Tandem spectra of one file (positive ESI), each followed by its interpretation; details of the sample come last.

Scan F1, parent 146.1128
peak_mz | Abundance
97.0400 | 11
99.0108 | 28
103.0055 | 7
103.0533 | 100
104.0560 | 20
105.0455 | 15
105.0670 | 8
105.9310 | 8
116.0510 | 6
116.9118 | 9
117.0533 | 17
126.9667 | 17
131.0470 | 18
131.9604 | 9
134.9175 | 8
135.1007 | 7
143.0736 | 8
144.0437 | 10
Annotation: No confident formula. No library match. Retention time: 7.3 min.

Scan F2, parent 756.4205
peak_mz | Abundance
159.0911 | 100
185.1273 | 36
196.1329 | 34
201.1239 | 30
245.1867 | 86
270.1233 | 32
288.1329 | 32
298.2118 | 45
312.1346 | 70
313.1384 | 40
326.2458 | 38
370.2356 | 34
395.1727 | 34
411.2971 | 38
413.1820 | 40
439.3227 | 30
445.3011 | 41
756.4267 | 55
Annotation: Tentatively CCC(C)C1NC(=O)C(C(C)C)NC(=O)C(C(C)O)NC(=O)C(Cc2c[nH]c3ccccc23)NC(=O)C(NC(C)=O)C(C)OC(=O)C(CC(C)C)NC1=O or a related isomer (C38H57N7O9, [M+H]+). Class: Peptidomimetics. Estimated probability 0.51. Retention time: 8.3 min.
Chance of each structure for C38H57N7O9 [M+H]+: CCC(C)C1NC(=O)C(C(C)C)NC(=O)C(C(C)O)NC(=O)C(Cc2c[nH]c3ccccc23)NC(=O)C(NC(C)=O)C(C)OC(=O)C(CC(C)C)NC1=O, p=38%; something else, p=62%
Peak formulas, by exact mass: 756.4267: precursor; 288.1329: C15H18N3O3+; 196.1329: C11H18NO2+; 185.1273: C9H17N2O2+; 159.0911: C10H11N2+

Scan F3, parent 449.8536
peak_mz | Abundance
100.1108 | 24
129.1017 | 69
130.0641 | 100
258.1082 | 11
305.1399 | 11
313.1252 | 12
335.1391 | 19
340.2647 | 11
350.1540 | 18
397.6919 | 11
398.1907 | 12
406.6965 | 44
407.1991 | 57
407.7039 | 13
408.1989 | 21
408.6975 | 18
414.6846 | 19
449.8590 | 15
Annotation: Fragments with one fitting formula: 100.1108 C6H14N+. No confident formula. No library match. Retention time: 7.4 min.

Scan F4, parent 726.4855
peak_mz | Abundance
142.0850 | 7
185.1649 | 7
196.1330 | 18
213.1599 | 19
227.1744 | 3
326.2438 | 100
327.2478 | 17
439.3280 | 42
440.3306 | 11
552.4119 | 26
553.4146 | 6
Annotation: C39H64N7O6+; most likely C39H63N7O6 as [M+H]+. No structure assigned. Estimated probability 0.81. Retention time: 7.4 min.
Chance of each structure for C39H63N7O6 [M+H]+: CNC(C(=O)NC(C(=O)N(C)C(C(=O)N(C)C(C(=O)N(C)C(C(=O)NCC(=O)c1c[nH]c2ccccc12)C(C)C)C(C)C)C(C)C)C(C)C)C(C)C (in silico), p=15%; CC(C)C(N)C(=O)N(C)C(C(=O)N(C)C(C(=O)N(C)C(C(=O)N(C)C(C(=O)NCC(=O)c1c[nH]c2ccccc12)C(C)C)C(C)C)C(C)C)C(C)C (in silico), p=3%; something else, p=82%
Peak formulas, by exact mass: 213.1599: C11H21N2O2+; 196.1330: C11H18NO2+; 185.1649: C10H21N2O+; 142.0850: C7H12NO2+

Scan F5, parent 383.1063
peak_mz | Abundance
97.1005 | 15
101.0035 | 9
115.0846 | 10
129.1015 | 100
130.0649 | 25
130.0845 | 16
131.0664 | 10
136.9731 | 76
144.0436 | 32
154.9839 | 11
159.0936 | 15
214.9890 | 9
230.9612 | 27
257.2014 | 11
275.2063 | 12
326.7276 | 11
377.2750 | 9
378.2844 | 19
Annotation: Fragments with one fitting formula: 115.0846 C5H11N2O+, 97.1005 C7H13+. No confident formula. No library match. Retention time: 7.6 min.

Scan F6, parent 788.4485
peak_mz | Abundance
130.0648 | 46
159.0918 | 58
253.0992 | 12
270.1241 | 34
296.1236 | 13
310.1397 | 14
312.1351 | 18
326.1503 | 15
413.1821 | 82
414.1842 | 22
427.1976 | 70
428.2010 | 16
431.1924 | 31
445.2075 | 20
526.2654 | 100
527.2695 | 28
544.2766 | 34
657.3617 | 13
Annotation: Best ion formula, uncertain: C39H62N7O10+. Estimated probability 0.63. Retention time: 7.8 min.
Peak formulas, by exact mass: 544.2766: C27H38N5O7+; 159.0918: C10H11N2+; 130.0648: C9H8N+

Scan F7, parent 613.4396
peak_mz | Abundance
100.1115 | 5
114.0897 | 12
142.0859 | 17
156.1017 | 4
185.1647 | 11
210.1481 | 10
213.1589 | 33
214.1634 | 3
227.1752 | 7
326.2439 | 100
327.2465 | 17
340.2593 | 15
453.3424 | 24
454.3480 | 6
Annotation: Tentatively CNC(C(=O)N(C)C(C(=O)N(C)C(C(=O)N(C)C(C(=O)NCCc1c[nH]c2ccccc12)C(C)C)C(C)C)C(C)C)C(C)C or a related isomer (C34H56N6O4, [M+H]+). Class: Carboxylic acids and derivatives. Estimated probability 0.51. Retention time: 7.6 min.
Peak formulas, by exact mass: 227.1752: C12H23N2O2+; 213.1589: C11H21N2O2+; 210.1481: C12H20NO2+; 185.1647: C10H21N2O+; 156.1017: C8H14NO2+; 142.0859: C7H12NO2+; 114.0897: C6H12NO+; 100.1115: C6H14N+

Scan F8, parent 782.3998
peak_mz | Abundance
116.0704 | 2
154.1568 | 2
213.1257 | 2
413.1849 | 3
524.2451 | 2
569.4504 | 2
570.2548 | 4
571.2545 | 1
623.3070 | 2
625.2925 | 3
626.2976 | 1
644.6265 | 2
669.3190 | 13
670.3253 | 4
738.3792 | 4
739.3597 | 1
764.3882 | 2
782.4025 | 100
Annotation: C37H57N7NaO10+; most likely C37H57N7O10 as [M+Na]+. No structure assigned. Another ion of the same compound would help confirm this. Estimated probability 0.72. Retention time: 7.2 min.
Peak formulas, by exact mass: 782.4025: precursor; 764.3882: C37H55N7NaO9+; 739.3597: C35H52N6NaO10+; 154.1568: C10H20N+; 116.0704: C5H10NO2+

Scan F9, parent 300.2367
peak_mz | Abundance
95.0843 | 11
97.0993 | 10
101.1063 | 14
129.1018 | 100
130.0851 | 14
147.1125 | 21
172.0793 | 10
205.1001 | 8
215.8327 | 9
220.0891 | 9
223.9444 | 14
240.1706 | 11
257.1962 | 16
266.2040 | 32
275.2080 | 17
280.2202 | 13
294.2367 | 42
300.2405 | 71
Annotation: Fragments with one fitting formula: 101.1063 C5H13N2+, 97.0993 C7H13+. No confident formula. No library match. Retention time: 7.4 min.

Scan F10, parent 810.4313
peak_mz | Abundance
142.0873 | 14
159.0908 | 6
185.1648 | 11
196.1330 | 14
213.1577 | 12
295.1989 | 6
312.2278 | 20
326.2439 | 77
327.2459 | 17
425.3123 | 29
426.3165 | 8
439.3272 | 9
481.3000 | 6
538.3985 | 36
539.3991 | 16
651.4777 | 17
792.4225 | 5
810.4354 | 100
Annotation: Best ion formula, uncertain: C39H61N7NaO10+. Another ion of the same compound would help confirm this. Estimated probability 0.72. Retention time: 8.1 min.
Peak formulas, by exact mass: 810.4354: precursor; 792.4225: C39H59N7NaO9+; 196.1330: C11H18NO2+; 185.1648: C10H21N2O+; 159.0908: C10H11N2+

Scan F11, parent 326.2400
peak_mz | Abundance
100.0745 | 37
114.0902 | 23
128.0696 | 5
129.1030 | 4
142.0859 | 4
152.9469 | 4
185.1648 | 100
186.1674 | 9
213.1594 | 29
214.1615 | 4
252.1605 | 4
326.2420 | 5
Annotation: Tentative formulas, best first: C17H32N3O3+ 0.23. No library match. Retention time: 7.3 min.

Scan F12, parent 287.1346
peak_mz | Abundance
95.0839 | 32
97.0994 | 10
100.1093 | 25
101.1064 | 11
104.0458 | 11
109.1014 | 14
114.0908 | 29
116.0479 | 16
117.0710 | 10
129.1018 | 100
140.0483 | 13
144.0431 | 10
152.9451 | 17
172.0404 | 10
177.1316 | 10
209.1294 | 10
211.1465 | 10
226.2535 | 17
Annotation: Fragments with one fitting formula: 109.1014 C8H13+, 101.1064 C5H13N2+, 97.0994 C7H13+. No confident formula. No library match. Retention time: 7.8 min.

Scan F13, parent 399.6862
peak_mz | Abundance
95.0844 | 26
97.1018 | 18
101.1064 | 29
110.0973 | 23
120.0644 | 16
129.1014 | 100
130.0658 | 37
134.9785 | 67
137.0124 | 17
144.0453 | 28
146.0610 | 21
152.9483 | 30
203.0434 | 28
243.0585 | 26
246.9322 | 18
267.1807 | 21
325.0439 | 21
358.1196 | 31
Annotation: Fragments with one fitting formula: 120.0644 C4H10NO3+, 110.0973 C7H12N+, 101.1064 C5H13N2+, 97.1018 C7H13+. No confident formula. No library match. Retention time: 7.2 min.

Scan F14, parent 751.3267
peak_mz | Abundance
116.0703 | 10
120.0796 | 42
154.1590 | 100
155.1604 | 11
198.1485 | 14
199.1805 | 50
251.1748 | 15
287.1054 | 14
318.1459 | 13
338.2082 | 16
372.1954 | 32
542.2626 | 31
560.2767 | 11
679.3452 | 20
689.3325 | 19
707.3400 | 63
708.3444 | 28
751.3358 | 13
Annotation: Mass differences fit CO2 to 707.3400. Fragments with one fitting formula: 154.1590 C10H20N+, 116.0703 C5H10NO2+. No confident formula. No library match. Retention time: 7.4 min.

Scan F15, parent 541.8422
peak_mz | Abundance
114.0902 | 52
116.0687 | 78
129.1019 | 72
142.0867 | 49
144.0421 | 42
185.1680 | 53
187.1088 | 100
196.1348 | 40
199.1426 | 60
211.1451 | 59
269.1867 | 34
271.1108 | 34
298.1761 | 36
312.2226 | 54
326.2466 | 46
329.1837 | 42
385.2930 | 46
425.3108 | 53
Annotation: Fragments with one fitting formula: 116.0687 C5H10NO2+. No confident formula. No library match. Retention time: 7.3 min.

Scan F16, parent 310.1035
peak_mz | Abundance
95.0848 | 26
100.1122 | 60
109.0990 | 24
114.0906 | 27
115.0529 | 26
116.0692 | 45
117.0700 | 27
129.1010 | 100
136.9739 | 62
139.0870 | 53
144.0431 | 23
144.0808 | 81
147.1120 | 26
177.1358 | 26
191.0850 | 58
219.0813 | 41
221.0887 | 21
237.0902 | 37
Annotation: Fragments with one fitting formula: 116.0692 C5H10NO2+, 100.1122 C6H14N+. No confident formula. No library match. Retention time: 7.4 min.

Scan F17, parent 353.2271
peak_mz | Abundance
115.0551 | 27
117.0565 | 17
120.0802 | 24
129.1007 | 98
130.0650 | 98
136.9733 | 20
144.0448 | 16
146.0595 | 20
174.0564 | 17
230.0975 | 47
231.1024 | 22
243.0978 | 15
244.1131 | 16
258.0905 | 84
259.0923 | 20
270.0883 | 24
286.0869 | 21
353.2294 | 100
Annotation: No confident formula. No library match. Retention time: 7.3 min.

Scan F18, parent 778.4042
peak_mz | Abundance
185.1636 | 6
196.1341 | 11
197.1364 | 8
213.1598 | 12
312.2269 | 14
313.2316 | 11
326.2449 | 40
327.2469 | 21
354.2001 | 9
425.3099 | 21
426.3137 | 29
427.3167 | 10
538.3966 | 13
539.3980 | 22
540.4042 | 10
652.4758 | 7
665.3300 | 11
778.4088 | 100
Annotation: Tentatively CCC(C)C1NC(=O)C(C(C)C)NC(=O)C(C(C)O)NC(=O)C(Cc2c[nH]c3ccccc23)NC(=O)C(NC(C)=O)C(C)OC(=O)C(CC(C)C)NC1=O or a related isomer (C38H57N7O9, [M+Na]+). Class: Peptidomimetics. Another ion of the same compound would help confirm this. Estimated probability 0.51. Retention time: 8.3 min.
Peak formulas, by exact mass: 778.4088: precursor; 196.1341: C11H18NO2+; 185.1636: C10H21N2O+

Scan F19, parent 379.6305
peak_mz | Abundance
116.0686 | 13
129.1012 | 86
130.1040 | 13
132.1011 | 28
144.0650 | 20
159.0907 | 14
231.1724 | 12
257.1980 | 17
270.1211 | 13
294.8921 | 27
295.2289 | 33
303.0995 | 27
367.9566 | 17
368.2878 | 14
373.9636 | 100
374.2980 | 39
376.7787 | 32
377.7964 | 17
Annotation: Fragments with one fitting formula: 116.0686 C5H10NO2+. No confident formula. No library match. Retention time: 7.2 min.

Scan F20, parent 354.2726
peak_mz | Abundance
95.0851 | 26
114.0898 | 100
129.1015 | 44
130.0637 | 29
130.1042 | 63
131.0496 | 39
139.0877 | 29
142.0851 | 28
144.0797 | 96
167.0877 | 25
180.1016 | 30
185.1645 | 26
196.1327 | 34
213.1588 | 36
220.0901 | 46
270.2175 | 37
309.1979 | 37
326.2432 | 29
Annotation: Mass differences fit C2H4 to 326.2432. Fragments with one fitting formula: 139.0877 C7H11N2O+. No confident formula. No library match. Retention time: 7.9 min.

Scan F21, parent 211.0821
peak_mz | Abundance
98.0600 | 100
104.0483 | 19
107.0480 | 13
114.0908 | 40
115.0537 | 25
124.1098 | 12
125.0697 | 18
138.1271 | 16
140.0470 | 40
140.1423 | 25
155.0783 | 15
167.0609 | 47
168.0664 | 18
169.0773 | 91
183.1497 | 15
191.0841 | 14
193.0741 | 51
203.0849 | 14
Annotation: No confident formula. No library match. Retention time: 7.4 min.

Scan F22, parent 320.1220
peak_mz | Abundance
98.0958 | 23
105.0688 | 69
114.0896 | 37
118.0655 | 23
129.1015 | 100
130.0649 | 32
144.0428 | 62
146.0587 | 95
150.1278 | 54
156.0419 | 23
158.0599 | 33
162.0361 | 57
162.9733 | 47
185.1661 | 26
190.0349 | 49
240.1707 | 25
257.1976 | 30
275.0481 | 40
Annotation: Fragments with one fitting formula: 150.1278 C10H16N+, 98.0958 C6H12N+. No confident formula. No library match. Retention time: 7.3 min.

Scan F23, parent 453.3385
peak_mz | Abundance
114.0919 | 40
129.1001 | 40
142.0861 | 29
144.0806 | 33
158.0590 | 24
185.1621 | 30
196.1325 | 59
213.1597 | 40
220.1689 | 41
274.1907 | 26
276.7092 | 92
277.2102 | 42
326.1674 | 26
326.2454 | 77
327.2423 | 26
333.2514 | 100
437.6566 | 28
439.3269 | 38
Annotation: No confident formula. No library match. Retention time: 8.4 min.

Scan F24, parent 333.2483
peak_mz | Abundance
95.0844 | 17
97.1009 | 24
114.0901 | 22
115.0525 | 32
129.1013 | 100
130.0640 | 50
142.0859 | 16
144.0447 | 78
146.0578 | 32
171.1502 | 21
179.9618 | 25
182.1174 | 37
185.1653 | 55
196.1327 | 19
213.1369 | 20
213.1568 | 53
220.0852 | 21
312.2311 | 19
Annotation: Fragments with one fitting formula: 171.1502 C9H19N2O+, 97.1009 C7H13+. Tentative formulas, best first: C20H33N2O2+ 0.11. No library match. Retention time: 7.6 min.

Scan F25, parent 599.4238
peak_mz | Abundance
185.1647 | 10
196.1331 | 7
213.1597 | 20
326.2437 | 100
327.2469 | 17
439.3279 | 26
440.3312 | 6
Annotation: Tentatively Rhabdopeptide I, CNC(C(=O)NC(C(=O)N(C)C(C(=O)N(C)C(C(=O)NCCc1c[nH]c2ccccc12)C(C)C)C(C)C)C(C)C)C(C)C or a related isomer (C33H54N6O4, [M+H]+). Class: Carboxylic acids and derivatives. Estimated probability 0.53. Retention time: 7.2 min.
Chance of each structure for C33H54N6O4 [M+H]+: Rhabdopeptide I, CNC(C(=O)NC(C(=O)N(C)C(C(=O)N(C)C(C(=O)NCCc1c[nH]c2ccccc12)C(C)C)C(C)C)C(C)C)C(C)C, p=53%; CC(C)C(N)C(=O)N(C)C(C(=O)N(C)C(C(=O)N(C)C(C(=O)NCCc1c[nH]c2ccccc12)C(C)C)C(C)C)C(C)C (in silico), p=3%; something else, p=44%
Peak formulas, by exact mass: 213.1597: C11H21N2O2+; 196.1331: C11H18NO2+; 185.1647: C10H21N2O+

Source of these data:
Organism or sample type: Photorhabdus or Xenorhabdus
MS platform: impact
Preparation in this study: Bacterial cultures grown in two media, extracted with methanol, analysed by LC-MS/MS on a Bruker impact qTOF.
Run details: extract: methanol; material: bacterial culture extract; method: Bruker impact qTOF LC-MS/MS
Dataset: PhotoXeno Thai screen
